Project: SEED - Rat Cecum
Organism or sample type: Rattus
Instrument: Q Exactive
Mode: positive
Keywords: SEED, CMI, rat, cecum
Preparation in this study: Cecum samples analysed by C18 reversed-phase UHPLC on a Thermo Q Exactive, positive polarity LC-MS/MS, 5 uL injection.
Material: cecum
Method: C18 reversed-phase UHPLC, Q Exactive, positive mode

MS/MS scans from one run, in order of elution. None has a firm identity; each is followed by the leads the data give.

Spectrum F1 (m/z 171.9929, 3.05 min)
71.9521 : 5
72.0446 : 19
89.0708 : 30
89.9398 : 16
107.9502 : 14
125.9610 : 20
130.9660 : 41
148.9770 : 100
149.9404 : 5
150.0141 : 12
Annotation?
Likely inorganic or metal-containing ion. (p = 0.80)

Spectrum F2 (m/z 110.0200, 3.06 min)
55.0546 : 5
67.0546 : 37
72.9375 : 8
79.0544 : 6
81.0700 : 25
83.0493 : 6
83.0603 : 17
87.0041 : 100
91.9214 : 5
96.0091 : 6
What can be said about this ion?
Likely magnesium adduct ion: MgC2H4N3O+. This scan alone may not settle the call. (p = 0.90)

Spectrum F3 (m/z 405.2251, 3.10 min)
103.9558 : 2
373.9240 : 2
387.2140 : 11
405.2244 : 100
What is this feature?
Best ion formula, uncertain: C21H34NaO6+. (p = 0.84).
Ranked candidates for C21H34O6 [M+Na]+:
  Stemphyloxin I, CCC(CO)C1C(C)(O)C(=O)C2CC(C)(O)CC(C)C2C1(C)C(=O)C=CO (33%)
  Bicycloalternarene B, CC(=CCCC(C)(O)C1CC2=C(CCC(O)C2=O)O1)CCC(O)C(C)(C)O (4%)
  something else (63%)
Peaks:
  m/z 387.2140 C21H32NaO5+ (H2O lost)
  m/z 405.2244 C21H34NaO6+ (precursor)

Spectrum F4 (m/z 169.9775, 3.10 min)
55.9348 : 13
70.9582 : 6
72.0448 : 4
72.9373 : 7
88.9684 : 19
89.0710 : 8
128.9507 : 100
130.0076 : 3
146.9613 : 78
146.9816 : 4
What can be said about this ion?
Likely inorganic or metal-containing ion. (p = 0.80)

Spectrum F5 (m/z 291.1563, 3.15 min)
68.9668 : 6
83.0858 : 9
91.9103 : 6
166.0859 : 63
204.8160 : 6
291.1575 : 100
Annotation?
Best ion formula, uncertain: C15H24NaO4+. This scan alone may not settle the call.

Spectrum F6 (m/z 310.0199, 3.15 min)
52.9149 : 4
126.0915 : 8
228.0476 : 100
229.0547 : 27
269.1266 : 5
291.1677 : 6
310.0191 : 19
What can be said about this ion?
Best ion formula, uncertain: C13H12NO4S2+. (p = 0.69).
Peaks:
  m/z 228.0476 C13H10NOS+ (H2O3S lost)
  m/z 229.0547 C13H11NOS+•
  m/z 310.0191 C13H12NO4S2+ (precursor)

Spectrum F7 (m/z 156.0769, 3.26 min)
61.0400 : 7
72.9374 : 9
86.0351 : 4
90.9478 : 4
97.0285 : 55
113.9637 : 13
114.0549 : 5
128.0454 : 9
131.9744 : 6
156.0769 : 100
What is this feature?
C6H10N3O2+; most likely C6H9N3O2 as [M+H]+. No structure assigned. (p = 0.77).
Ranked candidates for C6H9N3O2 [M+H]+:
  5-ethyl-2-imino-1,3-diazinane-4,6-dione, CCC1C(=O)NC(=N)NC1=O (34%)
  2-amino-3,5,6,7a-tetrahydrofuro[2,3-d]pyrimidin-4-ol, NC1=NC2OCCC2=C(O)N1 (4%)
  something else (62%)
Peaks:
  m/z 97.0285 C5H5O2+ (CH5N3 lost)
  m/z 114.0549 C5H8NO2+ (CH2N2 lost)
  m/z 128.0454 C4H6N3O2+ (C2H4 lost)
  m/z 156.0769 C6H10N3O2+ (precursor)

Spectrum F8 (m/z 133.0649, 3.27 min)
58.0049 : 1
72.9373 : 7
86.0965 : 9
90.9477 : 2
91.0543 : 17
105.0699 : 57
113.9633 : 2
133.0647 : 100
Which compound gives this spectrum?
Mass differences fit CO to 105.0699, C2H2O to 91.0543. Fragments with one fitting formula: 105.0699 C8H9+, 91.0543 C7H7+, 86.0965 C5H12N+. Often a marker: 91.0543 (benzyl or tropylium), 86.0965 (leucine or isoleucine immonium); isomers are possible.

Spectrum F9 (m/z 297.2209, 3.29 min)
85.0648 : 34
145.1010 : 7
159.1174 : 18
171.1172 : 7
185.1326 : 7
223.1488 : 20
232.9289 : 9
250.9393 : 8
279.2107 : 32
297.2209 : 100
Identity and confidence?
Ion formula C21H29O+; adduct and structure open. This scan alone may not settle the call. (p = 0.93).
Peaks:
  m/z 85.0648 C5H9O+
  m/z 145.1010 C11H13+
  m/z 159.1174 C12H15+
  m/z 171.1172 C13H15+
  m/z 185.1326 C14H17+
  m/z 223.1488 C17H19+ (C4H10O lost)
  m/z 279.2107 C21H27+ (H2O lost)
  m/z 297.2209 C21H29O+ (precursor)

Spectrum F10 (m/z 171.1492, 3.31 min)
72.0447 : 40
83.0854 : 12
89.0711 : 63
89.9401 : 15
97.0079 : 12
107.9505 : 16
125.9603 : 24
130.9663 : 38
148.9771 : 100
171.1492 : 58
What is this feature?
Best ion formula, uncertain: C9H19N2O+. Much of the strong signal is not assigned to this ion.

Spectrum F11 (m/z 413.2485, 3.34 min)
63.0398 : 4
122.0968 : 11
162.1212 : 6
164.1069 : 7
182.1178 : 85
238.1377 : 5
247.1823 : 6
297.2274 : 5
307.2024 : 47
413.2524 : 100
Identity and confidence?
Fragments with one fitting formula: 164.1069 C10H14NO+, 122.0968 C8H12N+.

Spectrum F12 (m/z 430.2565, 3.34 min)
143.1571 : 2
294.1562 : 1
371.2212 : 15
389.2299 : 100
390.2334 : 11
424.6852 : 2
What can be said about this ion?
Best ion formula, uncertain: C23H37NNaO5+. Another ion of the same compound would help confirm this. (p = 0.60).
Peaks:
  m/z 371.2212 C23H31O4+ (H6NNaO lost)
  m/z 389.2299 C21H34NaO5+ (C2H3N lost)

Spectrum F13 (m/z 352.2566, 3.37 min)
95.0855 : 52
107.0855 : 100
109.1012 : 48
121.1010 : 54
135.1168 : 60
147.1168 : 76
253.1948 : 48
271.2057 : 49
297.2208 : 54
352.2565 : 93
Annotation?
Fragments with one fitting formula: 147.1168 C11H15+, 135.1168 C10H15+, 121.1010 C9H13+, 109.1012 C8H13+, 107.0855 C8H11+, 95.0855 C7H11+.

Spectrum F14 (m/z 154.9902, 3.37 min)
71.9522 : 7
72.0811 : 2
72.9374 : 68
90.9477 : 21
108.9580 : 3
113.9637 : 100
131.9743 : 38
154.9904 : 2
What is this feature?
Likely inorganic or metal-containing ion. (p = 0.80)

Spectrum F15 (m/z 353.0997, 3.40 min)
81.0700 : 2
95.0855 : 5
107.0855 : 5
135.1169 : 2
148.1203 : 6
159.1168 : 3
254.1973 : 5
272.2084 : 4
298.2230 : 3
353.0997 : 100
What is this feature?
Best ion formula, uncertain: C18H18NaO6+.

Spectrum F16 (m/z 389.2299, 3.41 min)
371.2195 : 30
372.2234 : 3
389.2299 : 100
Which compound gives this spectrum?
Tentatively Arbaprostil, CCCCCC(C)(O)C=CC1C(O)CC(=O)C1CC=CCCCC(=O)O (C21H34O5, [M+Na]+). Class: Fatty Acyls. (p = 0.65).
Ranked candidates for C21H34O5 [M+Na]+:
  Arbaprostil, CCCCCC(C)(O)C=CC1C(O)CC(=O)C1CC=CCCCC(=O)O (65%)
  Prostaglandin E2 methyl ester, CCCCCC(O)C=CC1C(O)CC(=O)C1CC=CCCCC(=O)OC (4%)
  CCCCCC(O)C=CC1C(CCCCCCC(=O)O)=C(C=O)CC1O (3%)
  something else (28%)
Peaks:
  m/z 371.2195 C21H32NaO4+ (H2O lost)
  m/z 389.2299 C21H34NaO5+ (precursor)

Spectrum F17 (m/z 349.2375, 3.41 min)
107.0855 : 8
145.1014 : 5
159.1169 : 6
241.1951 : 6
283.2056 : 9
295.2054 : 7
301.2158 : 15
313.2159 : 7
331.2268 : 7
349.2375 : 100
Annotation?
Tentatively Alfadolone, CC12CC(=O)C3C(CCC4CC(O)CCC43C)C1CCC2C(=O)CO (C21H32O4, [M+H]+). Class: Steroids and steroid derivatives. (p = 0.61).
Ranked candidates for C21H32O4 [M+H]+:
  Alfadolone, CC12CC(=O)C3C(CCC4CC(O)CCC43C)C1CCC2C(=O)CO (61%)
  CC(=O)C1(O)CCC2C3CCC4CC(O)CCC4(C)C3C(=O)CC21C (7%)
  CC12CCCCC1CCC1C2C2CC3(C(O)O2)C(C(=O)CO)CCC13 (5%)
  CC12CCC(O)CC1CCC1C2C(=O)CC2(C)C1CCC(=O)C2(C)O (4%)
  something else (23%)
Peaks:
  m/z 107.0855 C8H11+
  m/z 145.1014 C11H13+
  m/z 159.1169 C12H15+
  m/z 241.1951 C18H25+
  m/z 283.2056 C20H27O+ (CH6O3 lost)
  m/z 295.2054 C21H27O+ (3 H2O lost)
  m/z 301.2158 C20H29O2+ (CH4O2 lost)
  m/z 313.2159 C21H29O2+ (2 H2O lost)
  m/z 331.2268 C21H31O3+ (H2O lost)
  m/z 349.2375 C21H33O4+ (precursor)

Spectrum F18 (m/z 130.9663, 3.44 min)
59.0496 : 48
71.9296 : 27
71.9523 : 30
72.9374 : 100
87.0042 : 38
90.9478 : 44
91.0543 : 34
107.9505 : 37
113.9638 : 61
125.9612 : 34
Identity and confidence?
Likely iron adduct ion: FeC2H5NO2+. (p = 0.97)

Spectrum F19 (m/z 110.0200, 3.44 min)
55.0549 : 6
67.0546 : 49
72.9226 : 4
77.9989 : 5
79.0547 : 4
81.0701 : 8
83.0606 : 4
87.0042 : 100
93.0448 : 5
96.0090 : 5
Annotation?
Likely magnesium adduct ion: MgC2H4N3O+. This scan alone may not settle the call. (p = 0.90)

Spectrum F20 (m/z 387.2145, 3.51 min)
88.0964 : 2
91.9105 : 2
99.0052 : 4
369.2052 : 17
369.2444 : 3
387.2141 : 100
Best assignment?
Best ion formula, uncertain: C21H32NaO5+.

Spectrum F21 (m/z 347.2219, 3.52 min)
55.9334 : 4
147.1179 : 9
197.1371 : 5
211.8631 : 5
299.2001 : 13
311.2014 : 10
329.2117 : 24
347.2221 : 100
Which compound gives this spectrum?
Ion formula C21H31O4+; adduct and structure open. (p = 1.00).
Ranked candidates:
  Tetrahydrocortisone, CC12CCC(O)CC1CCC1C2C(=O)CC2(C)C1CCC2(O)C(=O)CO as [M+H-H2O]+ (30%)
  Cannabitriol, CCCCCc1cc(O)c2c(c1)OC(C)(C)C1=C2C(O)C(C)(O)CC1 as [M+H]+ (7%)
  something else (63%)
Peaks:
  m/z 299.2001 C20H27O2+ (CH4O2 lost)
  m/z 311.2014 C21H27O2+ (2 H2O lost)
  m/z 329.2117 C21H29O3+ (H2O lost)
  m/z 347.2221 C21H31O4+ (precursor)

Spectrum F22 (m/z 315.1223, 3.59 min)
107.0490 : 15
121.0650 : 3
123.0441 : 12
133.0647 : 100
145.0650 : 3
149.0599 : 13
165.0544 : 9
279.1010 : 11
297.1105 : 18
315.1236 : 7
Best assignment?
Tentatively 6-Hydroxyenterolactone, O=C1OCC(Cc2cccc(O)c2)C1Cc1cc(O)ccc1O or a related isomer (C18H18O5, [M+H]+). Class: Furanoid lignans. (p = 0.52).
Ranked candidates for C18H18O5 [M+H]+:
  5-Hydroxyenterolactone, O=C1OCC(Cc2cccc(O)c2)C1Cc1cc(O)cc(O)c1 (26%)
  4'-Hydroxyenterolactone, O=C1OCC(Cc2ccc(O)c(O)c2)C1Cc1cccc(O)c1 (10%)
  4-Hydroxyenterolactone, O=C1OCC(Cc2cccc(O)c2)C1Cc1ccc(O)c(O)c1 (8%)
  6'-Hydroxyenterolactone, O=C1OCC(Cc2cc(O)ccc2O)C1Cc1cccc(O)c1 (4%)
  6-Hydroxyenterolactone, O=C1OCC(Cc2cccc(O)c2)C1Cc1cc(O)ccc1O (4%)
  something else (48%)
Peaks:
  m/z 107.0490 C7H7O+
  m/z 123.0441 C7H7O2+
  m/z 133.0647 C9H9O+
  m/z 149.0599 C9H9O2+
  m/z 165.0544 C9H9O3+
  m/z 279.1010 C18H15O3+ (2 H2O lost)
  m/z 315.1236 C18H19O5+ (precursor)

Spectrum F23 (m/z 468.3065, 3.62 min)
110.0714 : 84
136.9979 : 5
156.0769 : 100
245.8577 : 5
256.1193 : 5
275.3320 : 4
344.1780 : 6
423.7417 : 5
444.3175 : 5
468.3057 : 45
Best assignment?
Best ion formula, uncertain: C24H42N3O6+. (p = 0.65).
Peaks:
  m/z 110.0714 C5H8N3+
  m/z 156.0769 C6H10N3O2+
  m/z 468.3057 C24H42N3O6+ (precursor)

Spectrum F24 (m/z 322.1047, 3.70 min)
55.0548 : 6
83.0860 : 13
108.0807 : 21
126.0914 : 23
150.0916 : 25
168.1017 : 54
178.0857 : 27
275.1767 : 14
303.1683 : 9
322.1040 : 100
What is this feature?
C17H17NNaO4+; most likely C17H17NO4 as [M+Na]+. No structure assigned. Another ion of the same compound would help confirm this. (p = 0.83).
Peaks:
  m/z 55.0548 C4H7+
  m/z 83.0860 C6H11+
  m/z 108.0807 C7H10N+
  m/z 126.0914 C7H12NO+
  m/z 150.0916 C9H12NO+
  m/z 168.1017 C9H14NO2+
  m/z 178.0857 C10H12NO2+
  m/z 322.1040 C17H17NNaO4+ (precursor)

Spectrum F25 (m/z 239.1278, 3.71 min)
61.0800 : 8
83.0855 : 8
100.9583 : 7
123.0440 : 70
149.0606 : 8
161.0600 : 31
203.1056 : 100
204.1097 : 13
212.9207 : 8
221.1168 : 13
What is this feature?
Ion formula C13H19O4+; adduct and structure open. Another ion of the same compound would help confirm this. (p = 0.97).
Peaks:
  m/z 83.0855 C6H11+
  m/z 123.0440 C7H7O2+
  m/z 149.0606 C9H9O2+ (C4H10O2 lost)
  m/z 161.0600 C10H9O2+ (C3H10O2 lost)
  m/z 221.1168 C13H17O3+ (H2O lost)

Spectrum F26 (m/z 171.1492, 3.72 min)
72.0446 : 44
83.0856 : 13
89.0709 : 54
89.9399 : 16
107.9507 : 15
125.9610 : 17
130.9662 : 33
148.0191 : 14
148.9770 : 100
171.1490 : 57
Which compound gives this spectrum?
Best ion formula, uncertain: C9H19N2O+. Much of the strong signal is not assigned to this ion.

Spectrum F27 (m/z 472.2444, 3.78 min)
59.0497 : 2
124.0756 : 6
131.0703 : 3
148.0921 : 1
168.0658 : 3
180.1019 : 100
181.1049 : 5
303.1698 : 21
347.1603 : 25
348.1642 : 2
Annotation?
Fragments with one fitting formula: 124.0756 C7H10NO+. Tentative formulas, best first: C25H34N3O6+ 0.23.

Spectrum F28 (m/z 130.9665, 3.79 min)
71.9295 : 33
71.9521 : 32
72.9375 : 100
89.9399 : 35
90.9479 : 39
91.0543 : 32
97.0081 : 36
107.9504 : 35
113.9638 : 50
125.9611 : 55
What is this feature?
Likely inorganic or metal-containing ion. (p = 0.80)

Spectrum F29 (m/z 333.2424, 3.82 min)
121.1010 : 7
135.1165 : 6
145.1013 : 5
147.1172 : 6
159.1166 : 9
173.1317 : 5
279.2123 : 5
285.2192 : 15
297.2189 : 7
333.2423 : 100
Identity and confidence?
Ion formula C21H33O3+; adduct and structure open. (p = 0.92).
Ranked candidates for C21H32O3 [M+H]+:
  Alfaxalone, CC(=O)C1CCC2C3CCC4CC(O)CCC4(C)C3C(=O)CC12C (33%)
  etienic acid methyl ester, COC(=O)C1CCC2C3CC=C4CC(O)CCC4(C)C3CCC12C (7%)
  C=CC1(C)CC2CCC3C(C)(C(=O)OC)CCCC3(C)C2CC1=O (6%)
  something else (54%)
Peaks:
  m/z 121.1010 C9H13+
  m/z 135.1165 C10H15+
  m/z 145.1013 C11H13+
  m/z 147.1172 C11H15+
  m/z 159.1166 C12H15+
  m/z 173.1317 C13H17+
  m/z 333.2423 C21H33O3+ (precursor)

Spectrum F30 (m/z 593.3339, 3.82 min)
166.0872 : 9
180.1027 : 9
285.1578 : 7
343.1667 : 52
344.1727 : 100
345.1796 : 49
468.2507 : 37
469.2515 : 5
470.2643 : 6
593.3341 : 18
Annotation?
C33H45N4O6+; most likely C33H44N4O6 as [M+H]+. No structure assigned. Class: Tetrapyrroles and derivatives. (p = 0.72).
Ranked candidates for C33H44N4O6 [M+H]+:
  CCC1=C(C)C(Cc2[nH]c(C=C3N=C(CC4NC(=O)C(C)C4CC)C(C)=C3CCC(=O)O)c(CCC(=O)O)c2C)NC1=O (in silico) (16%)
  something else (84%)
Peaks:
  m/z 166.0872 C9H12NO2+
  m/z 180.1027 C10H14NO2+
  m/z 343.1667 C22H21N3O+•
  m/z 344.1727 C19H24N2O4+•
  m/z 345.1796 C19H25N2O4+
  m/z 470.2643 C26H36N3O5+
  m/z 593.3341 C33H45N4O6+ (precursor)

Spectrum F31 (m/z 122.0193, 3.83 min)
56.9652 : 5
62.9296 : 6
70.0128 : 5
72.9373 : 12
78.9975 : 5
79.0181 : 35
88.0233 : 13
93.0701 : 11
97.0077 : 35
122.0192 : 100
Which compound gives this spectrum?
No confident match or formula.

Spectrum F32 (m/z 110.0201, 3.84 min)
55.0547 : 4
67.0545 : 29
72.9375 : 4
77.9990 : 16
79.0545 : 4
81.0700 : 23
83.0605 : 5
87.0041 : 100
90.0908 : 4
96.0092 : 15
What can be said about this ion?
Likely magnesium adduct ion: MgC2H4N3O+. This scan alone may not settle the call. (p = 0.90)

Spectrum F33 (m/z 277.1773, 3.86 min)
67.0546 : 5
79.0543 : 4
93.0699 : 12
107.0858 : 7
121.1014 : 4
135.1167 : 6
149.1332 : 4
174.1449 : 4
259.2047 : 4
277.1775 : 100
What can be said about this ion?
Best ion formula, uncertain: C15H26NaO3+. (p = 0.67).
Peaks:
  m/z 67.0546 C5H7+
  m/z 79.0543 C6H7+
  m/z 93.0699 C7H9+
  m/z 107.0858 C8H11+
  m/z 121.1014 C9H13+
  m/z 135.1167 C10H15+
  m/z 149.1332 C11H17+
  m/z 277.1775 C15H26NaO3+ (precursor)

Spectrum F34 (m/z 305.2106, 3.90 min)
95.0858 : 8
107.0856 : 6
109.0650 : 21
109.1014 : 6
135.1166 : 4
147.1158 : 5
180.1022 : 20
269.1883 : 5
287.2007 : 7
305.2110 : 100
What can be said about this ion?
C19H29O3+; most likely C19H28O3 as [M+H]+. No structure assigned. This scan alone may not settle the call. (p = 0.81).
Ranked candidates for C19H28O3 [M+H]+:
  14 alpha-hydroxytestosterone, CC12CCC(=O)C=C1CCC1C2CCC2(C)C(O)CCC12O (26%)
  16beta,17beta-Dihydroxy-16-methylestr-4-en-3-one, CC1(O)CC2C3CCC4=CC(=O)CCC4C3CCC2(C)C1O (7%)
  something else (67%)
Peaks:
  m/z 95.0858 C7H11+
  m/z 107.0856 C8H11+
  m/z 109.0650 C7H9O+
  m/z 109.1014 C8H13+
  m/z 135.1166 C10H15+
  m/z 147.1158 C11H15+
  m/z 287.2007 C19H27O2+ (H2O lost)
  m/z 305.2110 C19H29O3+ (precursor)
